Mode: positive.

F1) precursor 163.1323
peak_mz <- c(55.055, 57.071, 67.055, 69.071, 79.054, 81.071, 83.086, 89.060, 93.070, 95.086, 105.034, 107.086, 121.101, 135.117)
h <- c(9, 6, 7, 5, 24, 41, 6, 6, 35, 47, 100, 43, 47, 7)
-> Ion C8H19O3+, likely [M+H]+ of C8H18O3; structure open. Observed at 50 s.

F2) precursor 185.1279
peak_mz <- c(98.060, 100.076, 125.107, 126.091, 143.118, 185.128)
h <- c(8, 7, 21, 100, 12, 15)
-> [M+H]+ of C9H16N2O2, probably N-[3-(2-oxopyrrolidin-1-yl)propyl]acetamide, CC(=O)NCCCN1CCCC1=O. Likely class: Pyrrolidines. Observed at 75 s.
Chance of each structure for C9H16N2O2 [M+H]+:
- 0.76 N-[3-(2-oxopyrrolidin-1-yl)propyl]acetamide, CC(=O)NCCCN1CCCC1=O
- 0.24 none of these
Peaks:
- 185.128: C9H17N2O2+ (precursor)
- 143.118: C7H15N2O+
- 126.091: C7H12NO+ (piece *CCCN1CCCC1=O)
- 125.107: C7H13N2+
- 100.076: C5H10NO+
- 98.060: C5H8NO+

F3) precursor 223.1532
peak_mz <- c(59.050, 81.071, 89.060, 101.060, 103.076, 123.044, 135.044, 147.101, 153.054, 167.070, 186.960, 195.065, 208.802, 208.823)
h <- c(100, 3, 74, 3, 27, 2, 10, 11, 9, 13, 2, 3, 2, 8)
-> [M+H]+ of C10H22O5; probably Tetraglyme, COCCOCCOCCOCCOC or a near isomer. Likely class: Organooxygen compounds. Observed at 62 s.
Chance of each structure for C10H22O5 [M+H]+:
- 0.38 Tetraglyme, COCCOCCOCCOCCOC
- 0.04 CC(O)COC(C)COCCOCCO (in silico)
- 0.58 none of these
Peaks:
- 147.101: C7H15O3+
- 103.076: C5H11O2+
- 89.060: C4H9O2+
- 59.050: C3H7O+

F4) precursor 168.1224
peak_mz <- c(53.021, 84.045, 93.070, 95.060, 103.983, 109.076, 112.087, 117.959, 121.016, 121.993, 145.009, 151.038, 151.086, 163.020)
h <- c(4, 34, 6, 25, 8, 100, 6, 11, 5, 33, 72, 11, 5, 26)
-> Composition C6H18NO4+; not identified further. Another ion of the same compound would help confirm this. Some main peaks are unassigned, so the spectrum may be mixed. Observed at 81 s.

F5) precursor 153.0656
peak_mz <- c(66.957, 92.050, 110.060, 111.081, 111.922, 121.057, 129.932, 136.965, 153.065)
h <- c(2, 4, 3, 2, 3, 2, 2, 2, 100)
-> Ion C7H9N2O2+, likely [M+H]+ of C7H8N2O2; structure open. Observed at 98 s.

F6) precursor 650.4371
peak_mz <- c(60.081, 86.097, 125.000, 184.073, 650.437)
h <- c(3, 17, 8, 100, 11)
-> Likely the lipid PC 25:1;O (C33H65NO9P, [M]+). Observed at 75 s.
Peaks:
- 650.437: C33H65NO9P+ (precursor)
- 184.073: C5H15NO4P+
- 125.000: C2H6O4P+
- 86.097: C5H12N+

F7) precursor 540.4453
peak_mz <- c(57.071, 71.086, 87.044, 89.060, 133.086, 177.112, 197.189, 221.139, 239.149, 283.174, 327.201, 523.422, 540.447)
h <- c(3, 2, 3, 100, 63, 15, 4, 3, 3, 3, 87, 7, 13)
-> Tentatively CCCCCCCCCCCCCCOCCOCCOCCOCCOCCOCCOCCO or a related isomer (C28H58O8, [M+NH4]+). Likely class: Organooxygen compounds. Observed at 50 s.
Chance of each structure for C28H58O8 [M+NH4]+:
- 0.61 CCCCCCCCCCCCCCOCCOCCOCCOCCOCCOCCOCCO
- 0.39 none of these
Peaks:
- 540.447: C28H62NO8+ (precursor)
- 523.422: C28H59O8+
- 327.201: C14H31O8+

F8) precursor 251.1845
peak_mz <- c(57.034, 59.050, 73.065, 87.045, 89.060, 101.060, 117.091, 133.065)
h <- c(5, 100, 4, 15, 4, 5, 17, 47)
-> [M+H]+ of C12H26O5; best candidate, uncertain: Tetrapropylene glycol, CC(O)COC(C)COC(C)COC(C)CO. Likely class: Organooxygen compounds. Observed at 54 s.
Chance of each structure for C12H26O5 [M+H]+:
- 0.64 Tetrapropylene glycol, CC(O)COC(C)COC(C)COC(C)CO
- 0.03 CC(O)COC(C)COCC(C)OCC(C)O
- 0.33 none of these
Peaks:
- 117.091: C6H13O2+
- 101.060: C5H9O2+
- 89.060: C4H9O2+
- 87.045: C4H7O2+
- 73.065: C4H9O+
- 59.050: C3H7O+
- 57.034: C3H5O+

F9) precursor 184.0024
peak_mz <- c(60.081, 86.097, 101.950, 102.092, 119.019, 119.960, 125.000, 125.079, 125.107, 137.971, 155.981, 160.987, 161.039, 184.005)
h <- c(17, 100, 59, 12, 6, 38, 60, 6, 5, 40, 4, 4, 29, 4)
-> No formula scored well. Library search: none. Observed at 96 s.

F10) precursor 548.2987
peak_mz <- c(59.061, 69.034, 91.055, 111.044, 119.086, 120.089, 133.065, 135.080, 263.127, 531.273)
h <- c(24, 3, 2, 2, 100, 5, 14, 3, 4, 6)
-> By mass alone: 119.086 C9H11+, 59.061 C2H7N2+. Tentative formulas, best first: C23H40F2N7O6+, score 0.33. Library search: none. Observed at 43 s.

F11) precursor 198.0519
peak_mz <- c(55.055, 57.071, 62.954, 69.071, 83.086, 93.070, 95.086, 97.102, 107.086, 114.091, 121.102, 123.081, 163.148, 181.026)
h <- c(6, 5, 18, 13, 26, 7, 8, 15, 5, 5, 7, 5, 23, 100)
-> Neutral losses: NH3 to 181.026. Tentative formulas, best first: C5H13NO5P+, score 0.35; C7H13KNO3+, score 0.30. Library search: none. Observed at 57 s.

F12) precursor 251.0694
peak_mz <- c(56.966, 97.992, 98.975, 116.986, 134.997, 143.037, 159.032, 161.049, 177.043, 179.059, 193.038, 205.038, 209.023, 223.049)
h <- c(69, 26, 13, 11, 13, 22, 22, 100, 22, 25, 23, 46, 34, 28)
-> Reads as calcium adduct ion (CaC10H15N2O3+). Observed at 89 s.

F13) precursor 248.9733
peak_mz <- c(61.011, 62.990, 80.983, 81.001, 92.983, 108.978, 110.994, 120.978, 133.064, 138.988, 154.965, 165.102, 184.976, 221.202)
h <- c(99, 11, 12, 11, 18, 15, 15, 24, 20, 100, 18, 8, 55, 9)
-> Likely inorganic or metal-containing ion. Observed at 56 s.

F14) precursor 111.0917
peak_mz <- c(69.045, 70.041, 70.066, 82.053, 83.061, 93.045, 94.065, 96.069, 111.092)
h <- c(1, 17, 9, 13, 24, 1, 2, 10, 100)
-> Tentative composition C6H11N2+. Observed at 102 s.
Peaks:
- 111.092: C6H11N2+ (precursor)
- 94.065: C6H8N+
- 83.061: C4H7N2+
- 70.066: C4H8N+
- 69.045: C3H5N2+

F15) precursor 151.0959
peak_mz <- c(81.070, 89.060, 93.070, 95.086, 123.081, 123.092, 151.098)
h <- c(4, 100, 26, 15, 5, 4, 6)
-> [M+H]+ of C6H14O4, probably Triethylene glycol, OCCOCCOCCO. Likely class: Organooxygen compounds. Observed at 78 s.
Chance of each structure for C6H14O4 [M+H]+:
- 0.76 Triethylene glycol, OCCOCCOCCO
- 0.24 none of these
Peaks:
- 151.098: C6H15O4+ (precursor)
- 89.060: C4H9O2+ (piece *CCOCCO)

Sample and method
Organism or sample type: Homo sapiens
Acquired on: Q-Exactive HF
Treatment: after mindfulness training
Time: after training
Data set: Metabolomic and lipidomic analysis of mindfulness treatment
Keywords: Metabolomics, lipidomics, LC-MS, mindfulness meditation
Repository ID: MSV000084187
